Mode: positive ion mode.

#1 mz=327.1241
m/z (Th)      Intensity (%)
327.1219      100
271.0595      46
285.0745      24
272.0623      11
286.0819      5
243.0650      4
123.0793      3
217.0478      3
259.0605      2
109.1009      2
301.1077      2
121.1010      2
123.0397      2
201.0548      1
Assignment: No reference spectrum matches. Candidate ion formulas, none certain: C20H15N4O+ (score 0.16, explains 66%). Neutral losses: C4H8 to 271.0595. Eluted at 4.9 min.

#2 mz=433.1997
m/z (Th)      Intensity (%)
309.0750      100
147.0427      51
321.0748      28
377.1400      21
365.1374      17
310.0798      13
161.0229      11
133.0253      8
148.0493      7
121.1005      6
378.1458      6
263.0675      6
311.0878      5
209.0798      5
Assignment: [M+H]+ of C27H28O5; a weak lead is aspulvinone H, CC(C)=CCc1cc(C=C2OC(=O)C(c3ccc(O)c(CC=C(C)C)c3)=C2O)ccc1O or something close to it. Eluted at 5.0 min.
Candidates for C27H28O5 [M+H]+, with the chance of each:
41% aspulvinone H, CC(C)=CCc1cc(C=C2OC(=O)C(c3ccc(O)c(CC=C(C)C)c3)=C2O)ccc1O
59% other
Peak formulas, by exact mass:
m/z 365.1374 C22H21O5+ (C5H8 lost)
m/z 321.0748 C19H13O5+ (C8H16 lost)
m/z 311.0878 C18H15O5+ (C9H14 lost)
m/z 309.0750 C18H13O5+ (C9H16 lost)
m/z 263.0675 C17H11O3+ (C10H18O2 lost)
m/z 209.0798 C11H13O4+
m/z 161.0229 C9H5O3+
m/z 147.0427 C9H7O2+
m/z 121.1005 C9H13+

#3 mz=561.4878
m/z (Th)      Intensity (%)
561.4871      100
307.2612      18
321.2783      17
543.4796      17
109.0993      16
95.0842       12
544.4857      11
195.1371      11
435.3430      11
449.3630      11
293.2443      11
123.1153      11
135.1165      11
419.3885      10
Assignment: Best ion formula, uncertain: C36H65O4+. Eluted at 5.2 min.

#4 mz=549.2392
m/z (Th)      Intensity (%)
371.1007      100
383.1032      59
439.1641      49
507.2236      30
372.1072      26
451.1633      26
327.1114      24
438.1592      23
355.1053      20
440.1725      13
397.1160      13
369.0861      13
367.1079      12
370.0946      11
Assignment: Best ion formula, uncertain: C34H33N2O5+. Another ion of the same compound would help confirm this. Eluted at 5.2 min.
Peak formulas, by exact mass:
m/z 507.2236 C32H31N2O4+ (C2H2O lost)
m/z 451.1633 C28H23N2O4+ (C6H10O lost)
m/z 438.1592 C32H22O2+•
m/z 397.1160 C24H17N2O4+ (C10H16O lost)
m/z 372.1072 C22H16N2O4+•
m/z 371.1007 C22H15N2O4+ (C12H18O lost)
m/z 370.0946 C27H14O2+•
m/z 369.0861 C22H13N2O4+ (C12H20O lost)
m/z 355.1053 C22H15N2O3+ (C12H18O2 lost)
m/z 327.1114 C21H15N2O2+

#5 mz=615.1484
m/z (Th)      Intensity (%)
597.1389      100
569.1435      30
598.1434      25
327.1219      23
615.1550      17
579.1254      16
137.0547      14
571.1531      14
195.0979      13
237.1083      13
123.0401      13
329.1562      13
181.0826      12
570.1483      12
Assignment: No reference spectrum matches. Candidate ion formulas, none certain: C31H27ClF3N2O6+ (score 0.49, explains 87%); C30H27F3N2O7P+ (score 0.49, explains 87%). Neutral losses: 2 H2O to 579.1254. Eluted at 5.3 min.

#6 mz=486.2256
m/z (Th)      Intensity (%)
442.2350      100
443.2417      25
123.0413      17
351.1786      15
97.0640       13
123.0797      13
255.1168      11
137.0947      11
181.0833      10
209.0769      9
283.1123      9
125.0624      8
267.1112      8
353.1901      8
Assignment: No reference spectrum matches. No formula scored well. Neutral losses: CO2 to 442.2350. Fragments with one fitting formula: 123.0797 C8H11O+. Eluted at 5.3 min.

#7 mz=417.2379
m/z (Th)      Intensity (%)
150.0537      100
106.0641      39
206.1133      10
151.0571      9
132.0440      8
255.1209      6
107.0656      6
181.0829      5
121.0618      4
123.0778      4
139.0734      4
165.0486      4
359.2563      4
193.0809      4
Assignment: Best ion formula, uncertain: C23H33N2O5+. Another ion of the same compound would help confirm this. Eluted at 5.4 min.
Peak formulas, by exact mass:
m/z 255.1209 C13H19O5+ (C10H14N2 lost)
m/z 150.0537 C8H8NO2+
m/z 132.0440 C8H6NO+
m/z 106.0641 C7H8N+

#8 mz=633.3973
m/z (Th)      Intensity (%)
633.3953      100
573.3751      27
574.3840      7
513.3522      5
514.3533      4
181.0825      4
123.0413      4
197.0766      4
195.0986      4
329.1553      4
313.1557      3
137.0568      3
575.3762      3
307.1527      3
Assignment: Best ion formula, uncertain: C34H58NaO9+. Eluted at 5.6 min.
Peak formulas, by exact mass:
m/z 633.3953 precursor
m/z 574.3840 C34H54O7+•
m/z 329.1553 C14H26NaO7+
m/z 307.1527 C17H23O5+
m/z 197.0766 C8H14NaO4+
m/z 195.0986 C9H16NaO3+
m/z 181.0825 C8H14NaO3+
m/z 137.0568 C6H10NaO2+

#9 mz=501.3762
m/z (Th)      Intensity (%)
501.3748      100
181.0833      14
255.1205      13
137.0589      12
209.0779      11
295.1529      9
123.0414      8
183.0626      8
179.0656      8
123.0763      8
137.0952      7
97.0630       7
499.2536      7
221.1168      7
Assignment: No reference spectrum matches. No formula scored well. Fragments with one fitting formula: 137.0952 C9H13O+. Eluted at 6.1 min.

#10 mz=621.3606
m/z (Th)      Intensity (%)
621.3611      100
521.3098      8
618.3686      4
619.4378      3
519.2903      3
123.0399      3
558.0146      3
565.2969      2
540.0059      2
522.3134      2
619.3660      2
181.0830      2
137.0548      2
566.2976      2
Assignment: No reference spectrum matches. No formula scored well. Neutral losses: C4H8 to 565.2969. Eluted at 6.3 min.

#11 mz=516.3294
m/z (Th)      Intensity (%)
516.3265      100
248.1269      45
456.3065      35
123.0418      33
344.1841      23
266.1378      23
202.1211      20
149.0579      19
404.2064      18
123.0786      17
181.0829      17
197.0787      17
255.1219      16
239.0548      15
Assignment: Likely formula C28H47NO6 ([M+Na]+, ion C28H47NNaO6+). A better scan would help confirm this. Eluted at 6.3 min.
Peak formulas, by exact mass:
m/z 516.3265 precursor
m/z 456.3065 C26H43NNaO4+ (C2H4O2 lost)
m/z 266.1378 C14H20NO4+
m/z 255.1219 C13H19O5+
m/z 248.1269 C14H18NO3+
m/z 202.1211 C13H16NO+
m/z 197.0787 C10H13O4+
m/z 181.0829 C8H14NaO3+
m/z 149.0579 C9H9O2+

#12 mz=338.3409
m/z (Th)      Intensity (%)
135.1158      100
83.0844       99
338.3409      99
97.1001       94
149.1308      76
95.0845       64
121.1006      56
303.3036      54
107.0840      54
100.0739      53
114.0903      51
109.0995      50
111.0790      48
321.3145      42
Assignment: Likely formula C22H43NO ([M+H]+, ion C22H44NO+). Class: Fatty Acyls. Eluted at 6.8 min.
Peak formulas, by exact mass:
m/z 338.3409 precursor
m/z 321.3145 C22H41O+ (NH3 lost)
m/z 303.3036 C22H39+ (H2O + NH3 lost)
m/z 149.1308 C11H17+ (C11H27NO lost)
m/z 135.1158 C10H15+
m/z 121.1006 C9H13+
m/z 114.0903 C6H12NO+
m/z 111.0790 C7H11O+
m/z 109.0995 C8H13+
m/z 107.0840 C8H11+
m/z 97.1001 C7H13+
m/z 95.0845 C7H11+
m/z 83.0844 C6H11+

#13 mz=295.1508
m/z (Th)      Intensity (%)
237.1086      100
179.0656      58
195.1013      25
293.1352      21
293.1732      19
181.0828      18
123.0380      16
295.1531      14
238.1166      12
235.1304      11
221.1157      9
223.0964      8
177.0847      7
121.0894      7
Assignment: Best ion formula, uncertain: C14H24NaO5+. Eluted at 7.8 min.
Candidates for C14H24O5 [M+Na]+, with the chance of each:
16% 1,2-bis[(4S)-2,2-dimethyl-1,3-dioxolan-4-yl]but-3-en-2-ol, C=CC(O)(CC1COC(C)(C)O1)C1COC(C)(C)O1
84% other
Peak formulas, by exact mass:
m/z 295.1531 precursor
m/z 237.1086 C11H18NaO4+ (C3H6O lost)
m/z 235.1304 C14H19O3+ (H5NaO2 lost)
m/z 221.1157 C13H17O3+ (CH7NaO2 lost)
m/z 195.1013 C11H15O3+ (C3H9NaO2 lost)
m/z 181.0828 C8H14NaO3+ (C6H10O2 lost)

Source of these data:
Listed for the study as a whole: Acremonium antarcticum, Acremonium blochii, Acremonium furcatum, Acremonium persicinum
Instrument: impact HD
Preparation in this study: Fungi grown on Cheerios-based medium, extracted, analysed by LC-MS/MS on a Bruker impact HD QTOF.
Medium: Cheerios-based medium
Method: LC-MS/MS, Bruker impact HD
Dataset: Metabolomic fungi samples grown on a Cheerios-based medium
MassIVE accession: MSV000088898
